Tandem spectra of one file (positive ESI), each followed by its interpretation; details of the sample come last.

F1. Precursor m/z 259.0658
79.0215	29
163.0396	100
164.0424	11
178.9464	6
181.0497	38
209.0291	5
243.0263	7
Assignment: Candidate ion formulas, none certain: C11H15O5S+, score 0.22. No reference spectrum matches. Elutes at 202 s.

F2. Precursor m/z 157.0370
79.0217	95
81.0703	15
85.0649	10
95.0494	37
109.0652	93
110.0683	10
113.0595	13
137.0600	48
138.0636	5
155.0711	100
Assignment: Composition C4H13O2S2+; not identified further. A better scan would help confirm this. Much of the strong signal is not assigned to this ion. Elutes at 193 s.

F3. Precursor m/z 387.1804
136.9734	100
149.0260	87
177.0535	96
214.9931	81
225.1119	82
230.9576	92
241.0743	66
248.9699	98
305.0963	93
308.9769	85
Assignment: Ion formula probably C20H28NaO6+. Much of the strong signal is not assigned to this ion. Elutes at 235 s.

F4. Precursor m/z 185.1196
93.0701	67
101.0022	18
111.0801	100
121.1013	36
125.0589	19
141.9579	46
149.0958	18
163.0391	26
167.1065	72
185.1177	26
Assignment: Ion formula probably C10H17O3+. This ion alone may not settle the call. Confidence 0.89. Elutes at 238 s.
Peak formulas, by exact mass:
  m/z 93.0701 C7H9+ (C3H8O3 lost)
  m/z 111.0801 C7H11O+ (C3H6O2 lost)
  m/z 121.1013 C9H13+ (CH2O2 + H2O lost)
  m/z 149.0958 C10H13O+ (2 H2O lost)
  m/z 167.1065 C10H15O2+ (H2O lost)
  m/z 185.1177 precursor

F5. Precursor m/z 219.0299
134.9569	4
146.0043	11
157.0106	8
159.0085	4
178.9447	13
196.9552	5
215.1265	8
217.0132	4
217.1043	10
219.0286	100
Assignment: Precursor loses C2H4O2 to 159.0085. No formula scored well. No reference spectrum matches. Elutes at 220 s.

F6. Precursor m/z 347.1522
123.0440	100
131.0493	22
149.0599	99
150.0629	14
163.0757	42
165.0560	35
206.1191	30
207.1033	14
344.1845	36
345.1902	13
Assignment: [M+H]+ of C19H22O6; a weak lead is Hirsutanonol, O=C(CCc1ccc(O)c(O)c1)CC(O)CCc1ccc(O)c(O)c1 or something close to it. Class: Diarylheptanoids. Confidence 0.51. Elutes at 256 s.
Possible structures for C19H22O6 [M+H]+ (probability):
  Hirsutanonol, O=C(CCc1ccc(O)c(O)c1)CC(O)CCc1ccc(O)c(O)c1, p=0.23
  1,7-bis(3,4-dihydroxyphenyl)-6-hydroxyheptan-3-one, O=C(CCc1ccc(O)c(O)c1)CCC(O)Cc1ccc(O)c(O)c1, p=0.21
  not listed, p=0.56
Peak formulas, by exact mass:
  m/z 123.0440 C7H7O2+
  m/z 131.0493 C9H7O+
  m/z 149.0599 C9H9O2+
  m/z 163.0757 C10H11O2+
  m/z 165.0560 C9H9O3+

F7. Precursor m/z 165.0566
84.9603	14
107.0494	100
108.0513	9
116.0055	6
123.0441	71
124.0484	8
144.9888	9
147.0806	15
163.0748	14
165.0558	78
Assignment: Ion formula probably C9H9O3+. Confidence 0.89. Elutes at 254 s.
Peak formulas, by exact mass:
  m/z 107.0494 C7H7O+ (C2H2O2 lost)
  m/z 123.0441 C7H7O2+ (C2H2O lost)
  m/z 165.0558 precursor

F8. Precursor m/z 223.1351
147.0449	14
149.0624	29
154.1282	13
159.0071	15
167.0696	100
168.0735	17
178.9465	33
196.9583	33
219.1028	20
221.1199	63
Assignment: Composition C13H19O3+; not identified further. A better scan would help confirm this. Much of the strong signal is not assigned to this ion. Elutes at 254 s.

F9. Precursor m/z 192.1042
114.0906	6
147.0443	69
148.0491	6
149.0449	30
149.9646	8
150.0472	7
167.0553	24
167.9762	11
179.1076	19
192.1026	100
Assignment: Ion formula probably C11H14NO2+. A better scan would help confirm this. Elutes at 259 s.

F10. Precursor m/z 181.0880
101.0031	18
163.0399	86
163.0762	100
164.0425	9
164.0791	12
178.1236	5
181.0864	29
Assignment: Likely formula C10H12O3 ([M+H]+, ion C10H13O3+). Elutes at 197 s.

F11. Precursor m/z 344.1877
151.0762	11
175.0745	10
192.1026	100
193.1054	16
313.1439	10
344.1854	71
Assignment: Ion formula probably C20H26NO4+. A better scan would help confirm this. Confidence 0.78. Elutes at 247 s.
Peak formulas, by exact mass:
  m/z 151.0762 C9H11O2+
  m/z 192.1026 C11H14NO2+
  m/z 313.1439 C19H21O4+ (CH5N lost)
  m/z 344.1854 precursor

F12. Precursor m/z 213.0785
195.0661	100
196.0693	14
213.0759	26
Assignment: Precursor loses H2O to 195.0661. Candidate ion formulas, none certain: C11H9N4O+, score 0.92. If right, neutral C11H8N4O, [M+H]+. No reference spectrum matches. Elutes at 256 s.

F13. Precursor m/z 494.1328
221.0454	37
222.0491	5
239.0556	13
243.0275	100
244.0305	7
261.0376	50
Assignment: Ion formula probably C22H24NO12+. This ion alone may not settle the call. Elutes at 195 s.

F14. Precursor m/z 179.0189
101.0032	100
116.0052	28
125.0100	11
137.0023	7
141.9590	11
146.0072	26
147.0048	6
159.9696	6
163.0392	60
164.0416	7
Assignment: Composition C4H12NaO2S2+; not identified further. A better scan would help confirm this. Elutes at 205 s.

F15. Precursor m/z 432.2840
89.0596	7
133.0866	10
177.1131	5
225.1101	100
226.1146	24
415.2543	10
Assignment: Ion formula probably C18H42NO10+. Elutes at 235 s.

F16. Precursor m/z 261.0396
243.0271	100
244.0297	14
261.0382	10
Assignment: Precursor loses H2O to 243.0271. Candidate ion formulas, none certain: C6H14O9P+, score 0.58; C8H14KO7+, score 0.11. If right, neutral C6H13O9P, [M+H]+. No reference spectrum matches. Elutes at 193 s.

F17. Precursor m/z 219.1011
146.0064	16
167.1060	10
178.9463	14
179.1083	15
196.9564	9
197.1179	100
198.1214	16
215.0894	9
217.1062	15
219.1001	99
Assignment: Composition C11H16NaO3+; not identified further. This ion alone may not settle the call. Much of the strong signal is not assigned to this ion. Elutes at 240 s.

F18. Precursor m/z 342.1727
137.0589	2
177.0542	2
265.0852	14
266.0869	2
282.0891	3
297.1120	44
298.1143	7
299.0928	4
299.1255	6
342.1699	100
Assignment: Ion formula probably C20H24NO4+. A better scan would help confirm this. Confidence 0.78. Elutes at 216 s.
Peak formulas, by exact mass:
  m/z 177.0542 C10H9O3+
  m/z 265.0852 C17H13O3+ (C3H11NO lost)
  m/z 297.1120 C18H17O4+ (C2H7N lost)
  m/z 342.1699 precursor

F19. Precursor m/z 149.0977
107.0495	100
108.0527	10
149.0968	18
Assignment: Likely formula C10H12O ([M+H]+, ion C10H13O+). Confidence 0.85. Elutes at 253 s.
Peak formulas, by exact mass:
  m/z 107.0495 C7H7O+ (C3H6 lost)
  m/z 149.0968 precursor

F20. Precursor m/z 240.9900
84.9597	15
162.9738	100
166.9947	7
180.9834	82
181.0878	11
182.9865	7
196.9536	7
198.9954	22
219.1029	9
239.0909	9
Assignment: Likely inorganic or metal-containing ion. Confidence 0.80. Elutes at 245 s.

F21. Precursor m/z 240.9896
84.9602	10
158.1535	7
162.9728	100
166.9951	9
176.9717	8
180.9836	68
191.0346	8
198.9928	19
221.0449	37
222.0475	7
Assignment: Likely inorganic or metal-containing ion. A better scan would help confirm this. Confidence 0.78. Elutes at 208 s.

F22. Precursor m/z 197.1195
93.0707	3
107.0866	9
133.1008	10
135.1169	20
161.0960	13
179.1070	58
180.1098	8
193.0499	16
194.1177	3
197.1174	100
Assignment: Likely Loliolide, CC1(C)CC(O)CC2(C)OC(=O)C=C12 (C11H16O3, [M+H]+). Class: Benzofurans. Confidence 0.81. Elutes at 239 s.
Possible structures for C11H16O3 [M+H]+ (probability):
  Loliolide, CC1(C)CC(O)CC2(C)OC(=O)C=C12, p=0.81
  not listed, p=0.19
Peak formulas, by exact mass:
  m/z 93.0707 C7H9+
  m/z 107.0866 C8H11+ (C3H6O3 lost)
  m/z 133.1008 C10H13+ (CH2O2 + H2O lost)
  m/z 135.1169 C10H15+ (CH2O3 lost)
  m/z 161.0960 C11H13O+ (2 H2O lost)
  m/z 179.1070 C11H15O2+ (H2O lost)
  m/z 197.1174 precursor

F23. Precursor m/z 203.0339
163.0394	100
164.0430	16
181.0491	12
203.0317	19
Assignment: [M+Na]+ of C9H8O4; a weak lead is Caffeic acid, O=C(O)C=Cc1ccc(O)c(O)c1 or something close to it. Confidence 0.51. Elutes at 200 s.
Possible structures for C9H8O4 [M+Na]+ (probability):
  Caffeic acid, O=C(O)C=Cc1ccc(O)c(O)c1, p=0.21
  not listed, p=0.79
Peak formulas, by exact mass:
  m/z 163.0394 C9H7O3+ (HNaO lost)
  m/z 203.0317 precursor

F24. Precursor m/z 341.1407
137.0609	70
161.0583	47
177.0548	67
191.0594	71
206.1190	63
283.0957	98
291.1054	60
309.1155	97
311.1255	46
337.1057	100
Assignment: Ion formula probably C20H21O5+. Much of the strong signal is not assigned to this ion. Elutes at 260 s.

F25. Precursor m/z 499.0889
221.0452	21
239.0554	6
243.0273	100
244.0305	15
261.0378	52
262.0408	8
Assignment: Ion formula probably C22H20NaO12+. Confidence 0.75. Elutes at 191 s.
Peak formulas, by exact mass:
  m/z 221.0452 C11H9O5+
  m/z 239.0554 C11H11O6+
  m/z 243.0273 C11H8NaO5+
  m/z 261.0378 C11H10NaO6+

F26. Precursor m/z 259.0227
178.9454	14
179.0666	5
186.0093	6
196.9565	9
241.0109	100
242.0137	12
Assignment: Precursor loses H2O to 241.0109. Candidate ion formulas, none certain: C6H12O9P+, score 0.31; C8H7N2O8+, score 0.09. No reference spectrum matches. Elutes at 222 s.

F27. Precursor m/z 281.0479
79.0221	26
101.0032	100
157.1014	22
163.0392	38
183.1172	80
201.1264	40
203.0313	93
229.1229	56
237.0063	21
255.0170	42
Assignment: Reads as calcium adduct ion (CaC9H18O5Cl+). Confidence 0.51. Elutes at 202 s.

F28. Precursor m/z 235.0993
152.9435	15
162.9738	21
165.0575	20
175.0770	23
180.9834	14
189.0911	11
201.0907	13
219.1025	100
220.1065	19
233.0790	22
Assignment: Ion formula probably C13H15O4+. A better scan would help confirm this. Elutes at 260 s.

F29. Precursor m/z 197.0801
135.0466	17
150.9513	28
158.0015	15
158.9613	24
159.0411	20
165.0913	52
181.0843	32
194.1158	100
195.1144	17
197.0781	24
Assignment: Ion formula probably C8H14NaO4+. This ion alone may not settle the call. Much of the strong signal is not assigned to this ion. Elutes at 231 s.

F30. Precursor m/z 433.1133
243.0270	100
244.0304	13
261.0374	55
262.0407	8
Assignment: Candidate ion formulas, none certain: C17H25N2O7S2+, score 0.26. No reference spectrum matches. Elutes at 195 s.

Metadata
Acquired on: Maxis II HD Bruker q-TOF
Method: filtering window 10 Da
Material: NIH natural products library plate 15
Data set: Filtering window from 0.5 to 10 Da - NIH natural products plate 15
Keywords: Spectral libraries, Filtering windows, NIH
